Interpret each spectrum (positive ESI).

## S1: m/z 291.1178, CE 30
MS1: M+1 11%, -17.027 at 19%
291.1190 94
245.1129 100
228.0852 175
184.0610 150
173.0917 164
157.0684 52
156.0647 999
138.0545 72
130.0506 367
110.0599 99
Likely formula C11H18N2O7 ([M+H]+, ion C11H19N2O7+). RT 158 s.

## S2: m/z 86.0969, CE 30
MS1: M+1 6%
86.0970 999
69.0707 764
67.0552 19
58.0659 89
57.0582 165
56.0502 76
Mass differences fit NH3 to 69.0707, C2H4 to 58.0659. Small ions: 56.0502 C3H6N+. RT 158 s.

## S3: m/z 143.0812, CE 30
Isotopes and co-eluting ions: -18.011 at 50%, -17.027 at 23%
126.0549 250 C6H8NO2+
125.0714 999 C6H9N2O+
116.9717 150
114.9559 68
108.0445 230 C6H6NO+
98.0607 73 C5H8NO+
84.0454 149 C4H6NO+
83.0503 68 C5H7O+
82.0656 157 C5H8N+
62.9159 70
Likely formula C6H10N2O2 ([M+H]+, ion C6H11N2O2+). (p = 0.85). RT 159 s.

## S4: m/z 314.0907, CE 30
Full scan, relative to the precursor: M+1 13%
314.0893 57 C11H16N5O4S+ (precursor)
296.0812 50 C11H14N5O3S+
217.1183 34
178.0740 27
164.0574 38
149.0249 31
143.0152 46
136.0624 999 C5H6N5+
97.0292 372 C5H5O2+
91.0552 93 C7H7+
Likely formula C11H15N5O4S ([M+H]+, ion C11H16N5O4S+). Likely class: 5'-deoxyribonucleosides. (p = 0.98). RT 159 s.
Structure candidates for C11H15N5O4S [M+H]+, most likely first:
- 5'-Deoxy-5'-(methylsulfinyl)adenosine, C[S+]([O-])CC1OC(n2cnc3c(N)ncnc32)C(O)C1O: 30%
- none of these: 70%

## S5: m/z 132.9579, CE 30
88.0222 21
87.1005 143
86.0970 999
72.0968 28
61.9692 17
Likely inorganic or metal-containing ion. This scan alone may not settle the call. (p = 0.78) The spectrum may be mixed. RT 159 s.

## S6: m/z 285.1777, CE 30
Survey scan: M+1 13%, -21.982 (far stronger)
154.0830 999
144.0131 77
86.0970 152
Ion formula probably C12H26N2NaO4+. This scan alone may not settle the call. RT 161 s.

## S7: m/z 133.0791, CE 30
87.1005 116
86.0969 999 C5H12N+
82.7910 47
67.3111 43
65.8180 42
62.3448 44
Ion formula probably C5H13N2S+. (p = 0.52). RT 162 s.

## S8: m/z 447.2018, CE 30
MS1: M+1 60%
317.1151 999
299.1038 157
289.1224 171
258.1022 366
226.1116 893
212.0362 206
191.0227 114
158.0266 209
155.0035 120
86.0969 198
Likely iron adduct ion: FeC18H37N3O6+. (p = 0.61). RT 163 s.

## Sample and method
Organism: Homo sapiens
Acquired on: Agilent 6545 QTOF
This injection: extract: 80% methanol; strain: MDA-MB-231; material: breast cancer cells; genotype: control (empty vector); chromatography: Reversed phase; Agilent InfityLab Poroshell 120 SB-C18 (100 x 2.1mm, 2.7um)
Project: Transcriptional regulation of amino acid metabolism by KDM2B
